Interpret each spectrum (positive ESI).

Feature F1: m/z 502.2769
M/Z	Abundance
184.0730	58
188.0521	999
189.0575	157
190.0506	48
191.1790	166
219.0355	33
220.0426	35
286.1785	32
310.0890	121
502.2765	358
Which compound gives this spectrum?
Ranked ion formulas (unconfirmed): C26H41NNaO7+ (score 0.26, explains 100%). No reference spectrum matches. It comes off at 17.2 min.

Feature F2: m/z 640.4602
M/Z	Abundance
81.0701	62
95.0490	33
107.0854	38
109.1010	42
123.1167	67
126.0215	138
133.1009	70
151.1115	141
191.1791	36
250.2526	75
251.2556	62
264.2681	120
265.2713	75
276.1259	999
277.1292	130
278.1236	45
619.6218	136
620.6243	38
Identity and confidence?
Small ions: 133.1009 C10H13+, 123.1167 C9H15+, 81.0701 C6H9+. Formula: undetermined. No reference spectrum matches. It comes off at 17.1 min.

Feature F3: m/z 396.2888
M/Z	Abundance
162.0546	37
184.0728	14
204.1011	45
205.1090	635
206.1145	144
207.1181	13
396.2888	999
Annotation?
Ranked ion formulas (unconfirmed): C19H43NO5P+ (score 0.09, explains 100%). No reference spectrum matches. It comes off at 17.3 min.

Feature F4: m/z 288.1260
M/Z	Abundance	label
79.0541	86	C6H7+
91.0541	73	C7H7+
93.0698	77	C7H9+
105.0698	63	C8H9+
107.0855	194	C8H11+
121.1009	77	C9H13+
122.0269	25
140.0371	999	C3H10NO3S+
141.0396	34
142.0338	32
149.0959	209	C10H13O+
208.0621	23
288.1264	371	precursor
What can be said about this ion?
Best ion formula, uncertain: C13H22NO4S+. It comes off at 17.4 min.

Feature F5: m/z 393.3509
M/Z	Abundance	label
81.0700	42	C6H9+
95.0857	83	C7H11+
109.1012	27	C8H13+
123.1165	25	C9H15+
142.0775	33
143.0845	20	C11H11+
155.0843	25	C12H11+
157.1007	422	C12H13+
158.1043	44
159.1165	151	C12H15+
160.1197	25
171.1162	22	C13H15+
183.1164	30	C14H15+
197.1315	32	C15H17+
211.1470	37	C16H19+
375.3044	19
391.3352	43
393.3506	999	precursor
What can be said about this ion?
Best ion formula, uncertain: C29H45+. Another ion of the same compound would help confirm this. It comes off at 17.1 min.

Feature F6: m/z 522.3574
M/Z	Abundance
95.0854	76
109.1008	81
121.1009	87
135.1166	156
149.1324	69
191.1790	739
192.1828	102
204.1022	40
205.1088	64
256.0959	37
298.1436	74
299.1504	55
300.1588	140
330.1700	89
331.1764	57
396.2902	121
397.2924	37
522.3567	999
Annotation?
Small ions: 149.1324 C11H17+, 135.1166 C10H15+, 121.1009 C9H13+, 109.1008 C8H13+, 95.0854 C7H11+. Ranked ion formulas (unconfirmed): C33H48NO4+ (score 0.42, explains 91%). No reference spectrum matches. It comes off at 17.7 min.

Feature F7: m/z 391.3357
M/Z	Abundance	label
81.0698	112	C6H9+
83.0857	50	C6H11+
95.0857	63	C7H11+
109.1018	76	C8H13+
123.1159	46	C9H15+
143.0842	53	C11H11+
155.0856	54	C12H11+
157.1006	169	C12H13+
171.1156	59	C13H15+
183.1162	98	C14H15+
197.1315	87	C15H17+
211.1486	83	C16H19+
225.1631	68	C17H21+
268.1807	55
279.2103	44	C21H27+
293.2267	111	C22H29+ loss of C7H14
389.3191	51
391.3352	999	precursor
Identity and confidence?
Best ion formula, uncertain: C29H43+. Class: Steroids and steroid derivatives. It comes off at 18.0 min.

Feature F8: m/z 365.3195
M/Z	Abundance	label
81.0699	165	C6H9+
83.0856	39	C6H11+
95.0855	37	C7H11+
97.1013	32	C7H13+
105.0697	36	C8H9+
131.0853	33	C10H11+
143.0852	43	C11H11+
145.1009	51	C11H13+
155.0850	42	C12H11+
157.1007	181	C12H13+
159.1163	34	C12H15+
169.1008	36	C13H13+
171.1163	41	C13H15+
183.1162	87	C14H15+
197.1319	76	C15H17+
211.1476	72	C16H19+
225.1633	52	C17H21+
365.3192	999	precursor
Annotation?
Likely formula C27H44O2 ([M+H-2H2O]+, ion C27H41+). Class: Steroids and steroid derivatives. It comes off at 18.0 min.

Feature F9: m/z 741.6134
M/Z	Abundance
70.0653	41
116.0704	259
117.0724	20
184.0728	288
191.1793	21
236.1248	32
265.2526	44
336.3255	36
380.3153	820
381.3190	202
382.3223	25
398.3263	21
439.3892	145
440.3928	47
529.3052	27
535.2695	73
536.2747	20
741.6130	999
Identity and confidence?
Small ions: 116.0704 C5H10NO2+, 70.0653 C4H8N+. Formula: undetermined. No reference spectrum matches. It comes off at 17.8 min.

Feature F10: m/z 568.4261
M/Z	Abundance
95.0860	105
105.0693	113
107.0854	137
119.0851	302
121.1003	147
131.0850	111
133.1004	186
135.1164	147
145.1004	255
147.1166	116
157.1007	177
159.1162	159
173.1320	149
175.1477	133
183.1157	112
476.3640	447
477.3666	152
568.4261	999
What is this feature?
Small ions: 173.1320 C13H17+, 159.1162 C12H15+, 157.1007 C12H13+, 147.1166 C11H15+, 135.1164 C10H15+, 131.0850 C10H11+, 119.0851 C9H11+, 107.0854 C8H11+, 105.0693 C8H9+, 95.0860 C7H11+. Ranked ion formulas (unconfirmed): C36H59NO2P+ (score 0.08, explains 100%). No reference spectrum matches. It comes off at 17.2 min.

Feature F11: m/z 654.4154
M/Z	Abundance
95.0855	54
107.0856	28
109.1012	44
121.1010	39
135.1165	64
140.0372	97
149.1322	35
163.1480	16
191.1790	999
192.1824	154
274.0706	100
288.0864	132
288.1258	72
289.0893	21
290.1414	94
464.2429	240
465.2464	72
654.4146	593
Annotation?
Small ions: 135.1165 C10H15+, 95.0855 C7H11+. Formula: undetermined. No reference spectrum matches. It comes off at 17.6 min.

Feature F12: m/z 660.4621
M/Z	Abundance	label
123.1163	26	C9H15+
126.0216	30
135.1163	24	C10H15+
140.0371	23
148.0038	26
184.0728	29	C9H12O4+•
191.1790	193
192.1816	38
290.1409	51
384.2163	85	C23H30NO4+
385.2201	29
468.2737	60	C28H38NO5+
469.2779	37
470.2882	23	C28H40NO5+
519.4417	31
576.4039	40	C37H54NO4+ loss of C5H8O
657.4311	24
660.4615	999	precursor
What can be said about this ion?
Best ion formula, uncertain: C42H62NO5+. It comes off at 17.4 min.

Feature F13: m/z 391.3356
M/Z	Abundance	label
81.0699	192	C6H9+
95.0856	68	C7H11+
109.1008	90	C8H13+
123.1165	60	C9H15+
143.0851	60	C11H11+
145.1014	45	C11H13+
155.0851	51	C12H11+
157.1008	167	C12H13+
171.1164	55	C13H15+
183.1161	94	C14H15+
185.1320	51	C14H17+
197.1322	98	C15H17+
199.1472	41	C15H19+
211.1477	84	C16H19+
225.1631	76	C17H21+
279.2101	45	C21H27+
293.2263	94	C22H29+ loss of C7H14
391.3353	999	precursor
Which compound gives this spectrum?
Best ion formula, uncertain: C29H43+. Class: Steroids and steroid derivatives. It comes off at 18.0 min.

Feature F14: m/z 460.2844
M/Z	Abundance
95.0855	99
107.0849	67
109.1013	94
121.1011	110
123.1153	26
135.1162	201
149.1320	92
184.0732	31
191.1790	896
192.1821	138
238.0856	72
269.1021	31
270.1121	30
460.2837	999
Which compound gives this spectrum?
Small ions: 149.1320 C11H17+, 135.1162 C10H15+, 121.1011 C9H13+, 109.1013 C8H13+, 95.0855 C7H11+. Formula: undetermined. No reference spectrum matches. It comes off at 17.1 min.

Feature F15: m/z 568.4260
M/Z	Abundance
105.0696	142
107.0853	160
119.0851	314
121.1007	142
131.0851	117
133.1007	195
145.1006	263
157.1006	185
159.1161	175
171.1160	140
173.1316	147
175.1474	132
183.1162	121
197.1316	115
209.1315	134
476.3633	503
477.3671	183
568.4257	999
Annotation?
Small ions: 157.1006 C12H13+, 145.1006 C11H13+, 133.1007 C10H13+, 131.0851 C10H11+, 121.1007 C9H13+, 119.0851 C9H11+, 107.0853 C8H11+, 105.0696 C8H9+. Ranked ion formulas (unconfirmed): C36H59NO2P+ (score 0.08, explains 100%). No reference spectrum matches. It comes off at 17.3 min.

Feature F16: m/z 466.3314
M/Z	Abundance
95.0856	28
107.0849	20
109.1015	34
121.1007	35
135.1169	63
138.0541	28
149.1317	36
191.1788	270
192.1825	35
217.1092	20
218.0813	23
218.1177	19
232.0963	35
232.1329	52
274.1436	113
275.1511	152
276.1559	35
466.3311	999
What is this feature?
Ranked ion formulas (unconfirmed): C30H44NO3+ (score 0.67, explains 91%). If right, neutral C30H43NO3, [M+H]+. Assuming C30H44NO3+: assigned ions: 274.1436 C16H20NO3+, 232.1329 C14H18NO2+, 232.0963 C13H14NO3+, 218.1177 C13H16NO2+, 218.0813 C12H12NO3+, 149.1317 C11H17+, 138.0541 C7H8NO2+, 135.1169 C10H15+, 121.1007 C9H13+, 109.1015 C8H13+, 107.0849 C8H11+, 95.0856 C7H11+. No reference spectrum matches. It comes off at 18.0 min.

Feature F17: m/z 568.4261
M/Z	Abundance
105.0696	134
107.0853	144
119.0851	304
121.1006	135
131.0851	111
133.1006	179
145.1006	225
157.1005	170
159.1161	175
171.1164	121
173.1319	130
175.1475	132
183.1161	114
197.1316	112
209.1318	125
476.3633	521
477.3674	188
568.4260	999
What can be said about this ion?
Small ions: 171.1164 C13H15+, 157.1005 C12H13+, 145.1006 C11H13+, 133.1006 C10H13+, 131.0851 C10H11+, 121.1006 C9H13+, 119.0851 C9H11+, 107.0853 C8H11+, 105.0696 C8H9+. Ranked ion formulas (unconfirmed): C36H59NO2P+ (score 0.09, explains 100%). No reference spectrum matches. It comes off at 17.3 min.

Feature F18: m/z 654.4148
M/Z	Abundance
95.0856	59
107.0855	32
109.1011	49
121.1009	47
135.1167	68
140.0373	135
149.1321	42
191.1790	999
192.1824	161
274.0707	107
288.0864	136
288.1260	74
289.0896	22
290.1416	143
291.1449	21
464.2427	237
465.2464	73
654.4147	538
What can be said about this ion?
Small ions: 135.1167 C10H15+, 95.0856 C7H11+. Formula: undetermined. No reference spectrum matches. It comes off at 17.6 min.

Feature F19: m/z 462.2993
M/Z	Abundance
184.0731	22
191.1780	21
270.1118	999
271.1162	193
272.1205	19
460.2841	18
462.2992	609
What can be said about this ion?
Ranked ion formulas (unconfirmed): C23H45NO6P+ (score 0.27, explains 93%). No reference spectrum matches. It comes off at 17.8 min.

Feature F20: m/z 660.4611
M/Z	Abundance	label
95.0857	21	C7H11+
121.1009	20	C9H13+
123.1169	30	C9H15+
126.0215	25
135.1158	28	C10H15+
184.0728	18
191.1790	209
192.1827	28
290.1407	42	C16H20NO4+
384.2165	93	C23H30NO4+
385.2209	31
468.2733	76	C28H38NO5+
469.2794	36
470.2871	22	C28H40NO5+
519.4410	19
576.4038	44	C37H54NO4+ loss of C5H8O
577.4086	18
660.4614	999	precursor
What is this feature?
Best ion formula, uncertain: C42H62NO5+. It comes off at 17.4 min.

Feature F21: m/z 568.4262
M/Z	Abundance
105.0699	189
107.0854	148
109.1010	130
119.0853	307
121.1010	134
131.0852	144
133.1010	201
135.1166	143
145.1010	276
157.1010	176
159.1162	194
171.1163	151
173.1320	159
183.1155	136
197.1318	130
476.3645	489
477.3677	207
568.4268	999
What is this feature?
Small ions: 173.1320 C13H17+, 159.1162 C12H15+, 157.1010 C12H13+, 145.1010 C11H13+, 135.1166 C10H15+, 133.1010 C10H13+, 131.0852 C10H11+, 121.1010 C9H13+, 119.0853 C9H11+, 109.1010 C8H13+, 107.0854 C8H11+, 105.0699 C8H9+. Formula: undetermined. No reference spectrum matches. It comes off at 17.2 min.

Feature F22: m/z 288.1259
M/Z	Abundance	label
79.0541	101	C6H7+
91.0544	69	C7H7+
93.0697	80	C7H9+
105.0698	63	C8H9+
107.0855	186	C8H11+
121.1008	81	C9H13+
122.0267	22
140.0370	999	C3H10NO3S+
141.0385	29
142.0333	35
149.0959	172	C10H13O+
208.0637	28
288.1260	397	precursor
Best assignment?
Best ion formula, uncertain: C13H22NO4S+. It comes off at 17.4 min.

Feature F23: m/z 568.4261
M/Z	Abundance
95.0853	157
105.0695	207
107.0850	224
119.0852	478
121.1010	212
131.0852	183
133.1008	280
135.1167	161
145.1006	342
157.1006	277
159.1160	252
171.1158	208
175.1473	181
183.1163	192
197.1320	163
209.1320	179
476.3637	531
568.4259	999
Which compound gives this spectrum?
Small ions: 157.1006 C12H13+, 145.1006 C11H13+, 135.1167 C10H15+, 133.1008 C10H13+, 131.0852 C10H11+, 121.1010 C9H13+, 119.0852 C9H11+, 107.0850 C8H11+, 105.0695 C8H9+, 95.0853 C7H11+. Ranked ion formulas (unconfirmed): C36H59NO2P+ (score 0.08, explains 100%). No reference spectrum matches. It comes off at 17.2 min.

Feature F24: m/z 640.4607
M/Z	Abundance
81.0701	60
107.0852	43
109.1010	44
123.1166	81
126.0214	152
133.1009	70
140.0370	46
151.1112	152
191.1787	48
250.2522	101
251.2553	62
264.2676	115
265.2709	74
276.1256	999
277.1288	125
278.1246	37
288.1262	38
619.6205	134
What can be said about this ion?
Small ions: 133.1009 C10H13+, 123.1166 C9H15+, 81.0701 C6H9+. Formula: undetermined. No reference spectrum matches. It comes off at 17.2 min.

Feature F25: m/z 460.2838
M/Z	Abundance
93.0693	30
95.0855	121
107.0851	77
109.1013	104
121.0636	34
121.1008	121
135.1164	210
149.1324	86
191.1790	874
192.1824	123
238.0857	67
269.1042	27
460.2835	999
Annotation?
Ranked ion formulas (unconfirmed): C30H38NO3+ (score 0.70, explains 91%). If right, neutral C30H37NO3, [M+H]+. Assuming C30H38NO3+: peaks explained: 238.0857 C15H12NO2+, 149.1324 C11H17+, 135.1164 C10H15+, 121.1008 C9H13+, 109.1013 C8H13+, 107.0851 C8H11+, 95.0855 C7H11+. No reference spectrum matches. It comes off at 17.1 min.

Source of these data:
Organism: Smenospongia (sponge)
Material: frozen sponge tissue
Extract: dichloromethane-methanol (1:1)
Method: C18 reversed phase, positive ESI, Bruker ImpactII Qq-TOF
Setting: Florida Keys
Study: Mass spec data for marine sponges of disparate phylogeny
Tags: Marine sponge, Natural products
MassIVE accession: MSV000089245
